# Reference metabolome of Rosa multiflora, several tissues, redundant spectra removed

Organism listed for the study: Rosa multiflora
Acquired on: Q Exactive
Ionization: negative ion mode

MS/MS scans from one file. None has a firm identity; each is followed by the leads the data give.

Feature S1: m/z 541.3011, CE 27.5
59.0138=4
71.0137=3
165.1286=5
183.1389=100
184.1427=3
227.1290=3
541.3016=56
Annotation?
Best ion formula, uncertain: C28H45O10-.
Peak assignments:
541.3016: C28H45O10- precursor
183.1389: C11H19O2-
165.1286: C11H17O-

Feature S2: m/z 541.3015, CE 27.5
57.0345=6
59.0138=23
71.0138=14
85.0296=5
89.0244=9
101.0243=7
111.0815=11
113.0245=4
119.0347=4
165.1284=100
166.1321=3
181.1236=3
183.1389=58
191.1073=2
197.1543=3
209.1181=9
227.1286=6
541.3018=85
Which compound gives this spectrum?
Best ion formula, uncertain: C28H45O10-.
Peak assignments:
541.3018: C28H45O10- precursor
227.1286: C12H19O4-
209.1181: C12H17O3-
183.1389: C11H19O2-
165.1284: C11H17O-
113.0245: C5H5O3-
111.0815: C7H11O-
101.0243: C4H5O3-
89.0244: C3H5O3-
85.0296: C4H5O2-
71.0138: C3H3O2-
59.0138: C2H3O2-
57.0345: C3H5O-

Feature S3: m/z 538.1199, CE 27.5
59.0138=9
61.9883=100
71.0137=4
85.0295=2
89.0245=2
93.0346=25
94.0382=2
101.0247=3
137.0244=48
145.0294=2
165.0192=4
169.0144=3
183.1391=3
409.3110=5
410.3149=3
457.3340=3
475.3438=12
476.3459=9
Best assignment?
Ranked ion formulas (unconfirmed): C23H24NO14- (score 0.82, explains 72%). Assuming C23H24NO14-: fragments: 137.0244 C7H5O3-, 93.0346 C6H5O-, 59.0138 C2H3O2-.

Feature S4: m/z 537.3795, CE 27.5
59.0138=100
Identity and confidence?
Best ion formula, uncertain: C31H53O7-.
Peak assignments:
59.0138: C2H3O2-

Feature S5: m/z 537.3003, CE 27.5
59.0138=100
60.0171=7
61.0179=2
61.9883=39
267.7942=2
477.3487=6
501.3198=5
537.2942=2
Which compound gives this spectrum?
Ranked ion formulas (unconfirmed): C28H45N2O6S- (score 0.59, explains 58%). Small ions: 59.0138 C2H3O2-.

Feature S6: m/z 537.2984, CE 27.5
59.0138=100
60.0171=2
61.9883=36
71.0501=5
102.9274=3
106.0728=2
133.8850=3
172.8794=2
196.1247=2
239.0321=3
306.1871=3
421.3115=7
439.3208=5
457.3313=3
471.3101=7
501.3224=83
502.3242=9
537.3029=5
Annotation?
Neutral losses: HCl to 501.3224. Small ions: 71.0501 C4H7O-, 59.0138 C2H3O2-.

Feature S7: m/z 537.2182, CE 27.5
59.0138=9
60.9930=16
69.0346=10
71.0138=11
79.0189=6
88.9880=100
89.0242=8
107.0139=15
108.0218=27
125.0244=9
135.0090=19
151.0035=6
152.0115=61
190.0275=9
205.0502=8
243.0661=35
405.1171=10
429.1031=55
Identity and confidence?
Small ions: 125.0244 C6H5O3-, 89.0242 C3H5O3-, 79.0189 C5H3O-, 71.0138 C3H3O2-, 69.0346 C4H5O-, 59.0138 C2H3O2-.

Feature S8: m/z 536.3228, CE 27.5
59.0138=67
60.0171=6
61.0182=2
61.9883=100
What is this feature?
Best ion formula, uncertain: C29H46NO8-.
Peak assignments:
59.0138: C2H3O2-

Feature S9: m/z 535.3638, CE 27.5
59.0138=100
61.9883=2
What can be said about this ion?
Best ion formula, uncertain: C31H51O7-.
Peak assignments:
59.0138: C2H3O2-

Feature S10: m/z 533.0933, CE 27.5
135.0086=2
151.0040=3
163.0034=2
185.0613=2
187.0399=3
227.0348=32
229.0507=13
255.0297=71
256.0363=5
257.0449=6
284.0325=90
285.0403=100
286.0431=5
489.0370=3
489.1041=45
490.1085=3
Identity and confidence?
[M-H]- of C24H22O14; a weak lead is UNII-Y21Y84KXUM, O=C(O)CC(=O)OCC1OC(Oc2c(-c3ccc(O)cc3)oc3cc(O)cc(O)c3c2=O)C(O)C(O)C1O or something close to it. Likely class: Flavonoids.
Peak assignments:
489.1041: C23H21O12-
285.0403: C15H9O6-
284.0325: C15H8O6-•
229.0507: C13H9O4-
227.0348: C13H7O4-
Ranked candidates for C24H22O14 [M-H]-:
UNII-Y21Y84KXUM, O=C(O)CC(=O)OCC1OC(Oc2c(-c3ccc(O)cc3)oc3cc(O)cc(O)c3c2=O)C(O)C(O)C1O 0.35
O=C(O)CC(=O)OC1C(CO)OC(Oc2c(-c3ccc(O)cc3)oc3cc(O)cc(O)c3c2=O)C(O)C1O 0.08
O=C(O)CC(=O)OC1C(O)C(CO)OC(Oc2c(-c3ccc(O)cc3)oc3cc(O)cc(O)c3c2=O)C1O 0.07
other 0.50

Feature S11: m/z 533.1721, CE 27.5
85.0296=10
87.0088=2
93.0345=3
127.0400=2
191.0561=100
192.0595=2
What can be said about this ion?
Best ion formula, uncertain: C19H33O17-.
Peak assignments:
191.0561: C7H11O6-
85.0296: C4H5O2-

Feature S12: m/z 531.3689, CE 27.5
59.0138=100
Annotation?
Best ion formula, uncertain: C32H51O6-.
Peak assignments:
59.0138: C2H3O2-

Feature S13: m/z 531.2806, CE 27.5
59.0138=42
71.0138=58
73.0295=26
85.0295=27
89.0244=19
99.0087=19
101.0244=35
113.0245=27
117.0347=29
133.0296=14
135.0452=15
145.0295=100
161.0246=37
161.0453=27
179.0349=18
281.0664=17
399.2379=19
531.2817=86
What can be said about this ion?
Ranked ion formulas (unconfirmed): C26H43O11- (score 0.89, explains 93%). Assuming C26H43O11-: fragments: 281.0664 C13H13O7-, 179.0349 C9H7O4-, 161.0453 C6H9O5-, 161.0246 C9H5O3-, 145.0295 C9H5O2-, 135.0452 C8H7O2-, 133.0296 C8H5O2-, 117.0347 C8H5O-, 113.0245 C5H5O3-, 101.0244 C4H5O3-, 99.0087 C4H3O3-, 89.0244 C3H5O3-, 85.0295 C4H5O2-, 73.0295 C3H5O2-, 71.0138 C3H3O2-, 59.0138 C2H3O2-. Neutral losses: C5H8O4 to 399.2379.

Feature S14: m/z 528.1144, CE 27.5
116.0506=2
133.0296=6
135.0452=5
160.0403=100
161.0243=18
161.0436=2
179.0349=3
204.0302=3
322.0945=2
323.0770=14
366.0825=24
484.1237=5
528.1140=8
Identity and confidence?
Ranked ion formulas (unconfirmed): C25H22NO12- (score 0.85, explains 90%). The first would be C25H23NO12 as [M-H]-. Assuming C25H22NO12-: peaks explained: 366.0825 C16H16NO9-, 323.0770 C15H15O8-, 161.0243 C9H5O3-, 160.0403 C9H6NO2-, 135.0452 C8H7O2-, 133.0296 C8H5O2-.

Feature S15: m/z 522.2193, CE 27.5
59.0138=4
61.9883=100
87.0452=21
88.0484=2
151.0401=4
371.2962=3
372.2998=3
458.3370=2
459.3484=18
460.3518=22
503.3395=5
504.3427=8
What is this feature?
Ranked ion formulas (unconfirmed): C22H36NO13- (score 0.66, explains 54%). Assuming C22H36NO13-: fragment formulas: 151.0401 C8H7O3-, 87.0452 C4H7O2-, 59.0138 C2H3O2-.

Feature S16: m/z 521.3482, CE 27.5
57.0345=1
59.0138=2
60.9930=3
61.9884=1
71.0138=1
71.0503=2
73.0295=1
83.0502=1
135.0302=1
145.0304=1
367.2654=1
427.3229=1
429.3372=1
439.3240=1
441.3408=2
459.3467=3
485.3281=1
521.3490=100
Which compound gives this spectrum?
Composition C30H49O7-; not identified further.
Peak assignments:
521.3490: C30H49O7- precursor
485.3281: C30H45O5-
439.3240: C29H43O3-
429.3372: C28H45O3-
427.3229: C28H43O3-
145.0304: C9H5O2-
135.0302: C4H7O5-
83.0502: C5H7O-
73.0295: C3H5O2-
71.0503: C4H7O-
71.0138: C3H3O2-
60.9930: CHO3-
59.0138: C2H3O2-
57.0345: C3H5O-

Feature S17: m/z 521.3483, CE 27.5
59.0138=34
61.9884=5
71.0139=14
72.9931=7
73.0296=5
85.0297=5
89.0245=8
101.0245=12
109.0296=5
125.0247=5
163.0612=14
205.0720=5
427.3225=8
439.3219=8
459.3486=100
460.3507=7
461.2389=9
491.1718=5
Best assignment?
Best ion formula, uncertain: C30H49O7-.
Peak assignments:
459.3486: C29H47O4-
439.3219: C29H43O3-
427.3225: C28H43O3-
205.0720: C8H13O6-
163.0612: C6H11O5-
125.0247: C6H5O3-
109.0296: C6H5O2-
101.0245: C4H5O3-
89.0245: C3H5O3-
85.0297: C4H5O2-
73.0296: C3H5O2-
72.9931: C2HO3-
71.0139: C3H3O2-
59.0138: C2H3O2-

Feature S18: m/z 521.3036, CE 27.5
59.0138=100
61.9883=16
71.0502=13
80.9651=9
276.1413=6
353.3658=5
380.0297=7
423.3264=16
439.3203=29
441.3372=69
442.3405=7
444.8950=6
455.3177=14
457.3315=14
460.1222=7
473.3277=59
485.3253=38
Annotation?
Neutral losses: HPO3 to 441.3372, H3PO4 to 423.3264. Small ions: 71.0502 C4H7O-, 59.0138 C2H3O2-.

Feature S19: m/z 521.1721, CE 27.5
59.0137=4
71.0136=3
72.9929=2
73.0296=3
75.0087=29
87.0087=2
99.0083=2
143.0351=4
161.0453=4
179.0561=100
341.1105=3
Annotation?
Best ion formula, uncertain: C18H33O17-.
Peak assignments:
179.0561: C6H11O6-
143.0351: C6H7O4-
75.0087: C2H3O3-

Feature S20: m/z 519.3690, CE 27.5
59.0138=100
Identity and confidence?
Best ion formula, uncertain: C31H51O6-.
Peak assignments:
59.0138: C2H3O2-

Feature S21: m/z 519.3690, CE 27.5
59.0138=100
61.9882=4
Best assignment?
Best ion formula, uncertain: C31H51O6-.
Peak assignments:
59.0138: C2H3O2-

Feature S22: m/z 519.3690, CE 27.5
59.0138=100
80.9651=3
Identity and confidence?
Best ion formula, uncertain: C31H51O6-.
Peak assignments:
59.0138: C2H3O2-

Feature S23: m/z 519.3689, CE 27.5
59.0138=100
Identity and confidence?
Best ion formula, uncertain: C31H51O6-.
Peak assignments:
59.0138: C2H3O2-

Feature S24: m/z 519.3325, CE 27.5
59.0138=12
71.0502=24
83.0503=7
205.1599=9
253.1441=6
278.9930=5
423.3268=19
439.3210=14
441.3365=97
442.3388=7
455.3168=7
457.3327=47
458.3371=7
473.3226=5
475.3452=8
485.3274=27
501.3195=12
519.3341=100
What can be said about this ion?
Composition C30H47O7-; not identified further.

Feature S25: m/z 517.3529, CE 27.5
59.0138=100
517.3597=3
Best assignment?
Best ion formula, uncertain: C31H49O6-.
Peak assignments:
517.3597: C31H49O6- precursor
59.0138: C2H3O2-
